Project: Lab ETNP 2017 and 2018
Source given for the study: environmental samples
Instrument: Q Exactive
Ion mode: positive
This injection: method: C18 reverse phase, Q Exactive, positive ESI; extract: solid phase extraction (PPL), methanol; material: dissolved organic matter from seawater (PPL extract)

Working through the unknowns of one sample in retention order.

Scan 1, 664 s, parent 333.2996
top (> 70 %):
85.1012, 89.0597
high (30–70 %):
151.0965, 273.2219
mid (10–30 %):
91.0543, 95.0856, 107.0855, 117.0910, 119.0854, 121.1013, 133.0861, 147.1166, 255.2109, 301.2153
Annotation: Tentatively 2-[2-(2-tridecoxyethoxy)ethoxy]ethanol, CCCCCCCCCCCCCOCCOCCOCCO or a related isomer (C19H40O4, [M+H]+). Class: Organooxygen compounds.
Ranked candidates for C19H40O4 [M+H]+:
2-[2-(2-tridecoxyethoxy)ethoxy]ethanol, CCCCCCCCCCCCCOCCOCCOCCO 27%
something else 73%
Peak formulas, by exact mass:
m/z 85.1012 C6H13+
m/z 91.0543 C7H7+
m/z 95.0856 C7H11+
m/z 107.0855 C8H11+
m/z 117.0910 C6H13O2+
m/z 119.0854 C9H11+
m/z 121.1013 C9H13+
m/z 147.1166 C11H15+
m/z 151.0965 C6H15O4+

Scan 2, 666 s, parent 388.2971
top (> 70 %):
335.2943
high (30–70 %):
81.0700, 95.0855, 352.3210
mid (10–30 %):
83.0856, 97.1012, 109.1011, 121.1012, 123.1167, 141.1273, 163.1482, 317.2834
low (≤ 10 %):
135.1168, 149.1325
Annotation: Neutral losses: HCl to 352.3210. Fragments with one fitting formula: 163.1482 C12H19+, 149.1325 C11H17+, 141.1273 C9H17O+, 135.1168 C10H15+, 123.1167 C9H15+, 121.1012 C9H13+, 109.1011 C8H13+, 97.1012 C7H13+, 95.0855 C7H11+, 83.0856 C6H11+, 81.0700 C6H9+.

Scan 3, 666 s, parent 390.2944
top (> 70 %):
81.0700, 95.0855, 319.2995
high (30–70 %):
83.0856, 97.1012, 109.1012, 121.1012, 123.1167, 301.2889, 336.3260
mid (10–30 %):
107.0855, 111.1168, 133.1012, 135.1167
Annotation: Fragments with one fitting formula: 135.1167 C10H15+, 133.1012 C10H13+, 123.1167 C9H15+, 121.1012 C9H13+, 111.1168 C8H15+, 109.1012 C8H13+, 107.0855 C8H11+, 97.1012 C7H13+, 95.0855 C7H11+, 83.0856 C6H11+, 81.0700 C6H9+.
